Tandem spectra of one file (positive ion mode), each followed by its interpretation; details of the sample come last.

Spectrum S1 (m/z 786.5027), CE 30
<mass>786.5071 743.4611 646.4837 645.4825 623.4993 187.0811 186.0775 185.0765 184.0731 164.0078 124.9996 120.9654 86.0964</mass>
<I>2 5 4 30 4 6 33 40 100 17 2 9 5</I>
Best ion formula, uncertain: C43H74NNaO8P+. Class: Glycerophospholipids. Estimated probability 0.77. Elutes at 10.1 min.
Peak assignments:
786.5071 C43H74NNaO8P+ (precursor)
743.4611 C41H69NaO8P+ loss of C2H5N
164.0078 C2H8NNaO4P+
86.0964 C5H12N+

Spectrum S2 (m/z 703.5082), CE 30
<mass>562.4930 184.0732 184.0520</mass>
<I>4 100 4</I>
Best ion formula, uncertain: C38H73NO8P+. What was isolated is the M+1 isotope of that ion. Estimated probability 0.73. The spectrum may be mixed. Elutes at 10.1 min.

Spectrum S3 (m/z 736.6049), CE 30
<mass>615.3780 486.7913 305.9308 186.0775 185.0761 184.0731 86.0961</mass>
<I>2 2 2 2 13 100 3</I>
A weak lead: PC O-32:1, C40H80NO7P, [M+NH4]+. What was isolated is the M+1 isotope of that ion. Estimated probability 0.67. Elutes at 10.2 min.

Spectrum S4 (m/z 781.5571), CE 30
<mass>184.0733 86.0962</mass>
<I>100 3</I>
Likely the lipid PC 36:5 (C44H78NO8P, [M+H]+). What was isolated is the M+1 isotope of that ion. Estimated probability 0.84. Elutes at 10.2 min.

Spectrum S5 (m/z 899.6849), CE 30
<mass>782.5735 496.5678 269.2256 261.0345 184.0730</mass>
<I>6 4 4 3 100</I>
Likely the lipid PC 42:4;O (C50H92NO9P, [M+NH4]+). Estimated probability 0.82. Elutes at 10.1 min.
Peak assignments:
184.0730 C5H15NO4P+

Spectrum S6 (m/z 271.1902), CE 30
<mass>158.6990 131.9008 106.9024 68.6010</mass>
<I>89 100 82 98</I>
Best ion formula, uncertain: C15H27O4+. This ion alone may not settle the call. Much of the strong signal is not assigned to this ion. The spectrum may be mixed. Elutes at 10.2 min.

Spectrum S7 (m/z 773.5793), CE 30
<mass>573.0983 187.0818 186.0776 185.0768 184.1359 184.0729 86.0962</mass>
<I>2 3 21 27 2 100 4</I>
A weak lead: PC 34:3, C42H78NO8P, [M+NH4]+. This ion alone may not settle the call. Estimated probability 0.55. Elutes at 10.2 min.
Peak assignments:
184.0729 C5H15NO4P+
86.0962 C5H12N+

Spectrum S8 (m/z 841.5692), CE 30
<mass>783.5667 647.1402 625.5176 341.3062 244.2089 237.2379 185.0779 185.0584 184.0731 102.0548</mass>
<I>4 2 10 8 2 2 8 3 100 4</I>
Best ion formula, uncertain: C45H82N2O10P+. The spectrum may be mixed. Elutes at 10.1 min.
Peak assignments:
625.5176 C41H69O4+
184.0731 C5H15NO4P+

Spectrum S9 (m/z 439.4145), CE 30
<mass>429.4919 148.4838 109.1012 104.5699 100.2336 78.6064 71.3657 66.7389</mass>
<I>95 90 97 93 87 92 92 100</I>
Best ion formula, uncertain: C28H55O3+. A better scan would help confirm this. Much of the strong signal is not assigned to this ion. Elutes at 10.2 min.

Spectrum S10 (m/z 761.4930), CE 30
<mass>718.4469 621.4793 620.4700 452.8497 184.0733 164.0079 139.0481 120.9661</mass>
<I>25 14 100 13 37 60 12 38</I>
Best ion formula, uncertain: C41H72NNaO8P+. What was isolated is the M+1 isotope of that ion. Elutes at 10.1 min.

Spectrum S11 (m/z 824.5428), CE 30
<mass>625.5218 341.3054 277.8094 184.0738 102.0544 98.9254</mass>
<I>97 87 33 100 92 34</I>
Best ion formula, uncertain: C45H79NO10P+. Estimated probability 0.73. Elutes at 10.1 min.
Peak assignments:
625.5218 C44H67NO+•
184.0738 C5H15NO4P+
102.0544 C4H8NO2+

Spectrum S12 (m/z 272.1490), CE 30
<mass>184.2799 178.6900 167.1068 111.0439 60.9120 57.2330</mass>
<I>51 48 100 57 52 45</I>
Best ion formula, uncertain: C13H22NO5+. A better scan would help confirm this. Much of the strong signal is not assigned to this ion. Elutes at 10.1 min.

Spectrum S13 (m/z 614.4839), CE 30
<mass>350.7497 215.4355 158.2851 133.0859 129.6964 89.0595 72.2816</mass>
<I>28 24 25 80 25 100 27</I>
Tentatively CCCCCCCCCCCCCOCCOCCOCCOCCOCCOCCOCCOCCOCCO or a related isomer (C31H64O10, [M+NH4]+). Estimated probability 0.51. Elutes at 10.1 min.
Peak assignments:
133.0859 C6H13O3+
89.0595 C4H9O2+
Ranked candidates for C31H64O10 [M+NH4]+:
CCCCCCCCCCCCCOCCOCCOCCOCCOCCOCCOCCOCCOCCO: 0.28
CCCCCCCOCCOCCOCCOCCOCCOCCOCCOCCOCCOCCCCCC: 0.03
other: 0.69

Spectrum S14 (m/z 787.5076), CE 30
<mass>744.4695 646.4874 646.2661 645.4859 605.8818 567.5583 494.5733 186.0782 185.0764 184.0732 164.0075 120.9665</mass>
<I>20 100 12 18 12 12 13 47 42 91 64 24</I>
Ion formula C43H74NNaO8P+; adduct and structure open. What was isolated is the M+1 isotope of that ion. Estimated probability 0.96. Elutes at 10.1 min.

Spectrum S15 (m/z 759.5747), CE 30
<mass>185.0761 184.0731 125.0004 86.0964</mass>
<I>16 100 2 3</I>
A weak lead: PC 34:2, C42H80NO8P, [M+H]+. What was isolated is the M+1 isotope of that ion. Estimated probability 0.50. Elutes at 10.1 min.

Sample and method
Species: Caenorhabditis elegans
MS platform: Thermo Orbitrap ID-X Tribrid
Study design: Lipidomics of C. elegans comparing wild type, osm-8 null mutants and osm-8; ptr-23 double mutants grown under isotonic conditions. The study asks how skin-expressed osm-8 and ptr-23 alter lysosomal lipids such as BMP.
Medium: NGM plates with OP50, 51 mM NaCl
Genotype: wild type
Material: whole worms (day 1 adults)
Time: day 1 adult
Method: positive mode lipidomics, C18
Data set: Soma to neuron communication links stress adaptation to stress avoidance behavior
